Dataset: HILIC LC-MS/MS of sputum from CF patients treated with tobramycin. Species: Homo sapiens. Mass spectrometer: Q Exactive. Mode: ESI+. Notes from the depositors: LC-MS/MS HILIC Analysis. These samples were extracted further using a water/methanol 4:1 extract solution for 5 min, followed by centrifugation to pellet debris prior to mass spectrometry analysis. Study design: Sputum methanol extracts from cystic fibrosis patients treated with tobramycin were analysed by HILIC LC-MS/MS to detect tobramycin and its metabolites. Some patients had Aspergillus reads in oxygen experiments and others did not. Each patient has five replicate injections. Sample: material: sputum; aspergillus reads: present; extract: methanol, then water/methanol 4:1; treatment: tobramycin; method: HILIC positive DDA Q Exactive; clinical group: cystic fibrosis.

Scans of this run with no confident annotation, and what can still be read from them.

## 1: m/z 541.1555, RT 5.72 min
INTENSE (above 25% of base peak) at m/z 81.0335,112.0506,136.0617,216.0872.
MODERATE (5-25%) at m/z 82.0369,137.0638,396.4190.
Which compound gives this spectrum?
C19H26N8O9P+; most likely C19H25N8O9P as [M+H]+. No structure assigned. Likely class: Pyrimidine nucleotides. Confidence 0.87.
Annotated peaks: 81.0335 = C5H5O+; 112.0506 = C4H6N3O+; 136.0617 = C5H6N5+
Structure candidates for C19H25N8O9P [M+H]+, most likely first: dCpdA, N=c1ccn(C2CC(OP(=O)(O)OCC3OC(n4cnc5c(N)ncnc54)CC3O)C(CO)O2)c(O)n1, p=0.07; dApdC, Nc1ccn(C2CC(O)C(COP(=O)(O)OC3CC(n4cnc5c(N)ncnc54)OC3CO)O2)c(=O)n1, p=0.05; Nc1ccn(C2CC(O)C(COP(=O)(O)OCC3OC(n4cnc5c(N)ncnc54)CC3O)O2)c(=O)n1, p=0.04; not listed, p=0.84

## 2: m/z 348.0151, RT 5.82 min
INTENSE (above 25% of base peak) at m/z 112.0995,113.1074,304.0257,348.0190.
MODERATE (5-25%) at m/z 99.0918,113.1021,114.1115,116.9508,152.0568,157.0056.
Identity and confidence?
Mass differences fit CO2 to 304.0257. Fragments with one fitting formula: 113.1074 C6H13N2+, 99.0918 C5H11N2+.

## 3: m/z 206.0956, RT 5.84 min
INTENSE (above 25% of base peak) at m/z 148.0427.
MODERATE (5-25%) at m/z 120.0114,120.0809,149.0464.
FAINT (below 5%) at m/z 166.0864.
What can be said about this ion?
Ranked ion formulas (unconfirmed): C7H16N3O2S+ (score 0.24, explains 55%).

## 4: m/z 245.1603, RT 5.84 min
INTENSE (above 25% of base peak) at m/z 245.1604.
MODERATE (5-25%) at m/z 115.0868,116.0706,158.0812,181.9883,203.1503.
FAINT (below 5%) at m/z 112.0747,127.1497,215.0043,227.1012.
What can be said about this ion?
C10H21N4O3+; most likely C10H20N4O3 as [M+H]+. No structure assigned. A better scan would help confirm this. Confidence 0.81.
Annotated peaks: 115.0868 = C5H11N2O+; 116.0706 = C5H10NO2+; 158.0812 = C7H12NO3+; 203.1503 = C8H19N4O2+; 245.1604 = precursor
Structure candidates for C10H20N4O3 [M+H]+, most likely first: CC(=O)NC(CCCNC(=N)N(C)C)C(=O)O (in silico), p=0.09; CCNC(N)=NCCCC(NC(C)=O)C(=O)O, p=0.06; CN=C(NC)NCCCC(NC(C)=O)C(=O)O (in silico), p=0.03; not listed, p=0.82

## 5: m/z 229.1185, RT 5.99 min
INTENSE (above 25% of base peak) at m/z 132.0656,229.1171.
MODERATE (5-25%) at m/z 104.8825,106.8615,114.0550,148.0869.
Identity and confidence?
C10H17N2O4+; most likely C10H16N2O4 as [M+H]+. No structure assigned. Likely class: Carboxylic acids and derivatives. Confidence 0.82.
Annotated peaks: 114.0550 = C5H8NO2+; 132.0656 = C5H10NO3+; 229.1171 = precursor

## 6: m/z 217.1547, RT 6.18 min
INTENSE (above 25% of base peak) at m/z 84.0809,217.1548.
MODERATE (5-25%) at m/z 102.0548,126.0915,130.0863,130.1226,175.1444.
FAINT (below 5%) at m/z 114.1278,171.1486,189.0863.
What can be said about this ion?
[M+H]+ of C10H20N2O3; best candidate, uncertain: N2-acetyl,N6,N6-dimethyllysine, CC(=O)NC(CCCCN(C)C)C(=O)O. Likely class: Carboxylic acids and derivatives. Confidence 0.67.
Annotated peaks: 84.0809 = C5H10N+; 102.0548 = C4H8NO2+; 114.1278 = C7H16N+; 126.0915 = C7H12NO+; 130.0863 = C6H12NO2+; 130.1226 = C7H16NO+; 171.1486 = C9H19N2O+; 175.1444 = C8H19N2O2+; 217.1548 = precursor
Structure candidates for C10H20N2O3 [M+H]+, most likely first: N2-acetyl,N6,N6-dimethyllysine, CC(=O)NC(CCCCN(C)C)C(=O)O, p=0.67; not listed, p=0.33

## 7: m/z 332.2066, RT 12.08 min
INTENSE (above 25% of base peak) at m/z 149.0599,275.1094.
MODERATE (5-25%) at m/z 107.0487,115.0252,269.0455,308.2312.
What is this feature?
Ranked ion formulas (unconfirmed): C16H30NO6+ (score 0.35, explains 45%).

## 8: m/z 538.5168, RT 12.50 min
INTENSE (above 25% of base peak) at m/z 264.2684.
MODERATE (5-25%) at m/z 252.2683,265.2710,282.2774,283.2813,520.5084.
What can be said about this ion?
Tentatively the lipid Cer 34:1;O2 (C34H67NO3, [M+H]+). Confidence 0.54.
Annotated peaks: 252.2683 = C17H34N+; 264.2684 = C18H34N+; 520.5084 = C34H66NO2+

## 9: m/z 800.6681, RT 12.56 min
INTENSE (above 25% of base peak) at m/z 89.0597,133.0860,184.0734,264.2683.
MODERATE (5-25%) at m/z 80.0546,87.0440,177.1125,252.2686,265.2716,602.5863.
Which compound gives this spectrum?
Fragments with one fitting formula: 133.0860 C6H13O3+, 89.0597 C4H9O2+, 87.0440 C4H7O2+.

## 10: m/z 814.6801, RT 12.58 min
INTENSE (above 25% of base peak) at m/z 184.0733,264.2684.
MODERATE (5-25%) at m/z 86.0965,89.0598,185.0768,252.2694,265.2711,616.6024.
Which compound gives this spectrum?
Fragments with one fitting formula: 89.0598 C4H9O2+, 86.0965 C5H12N+.
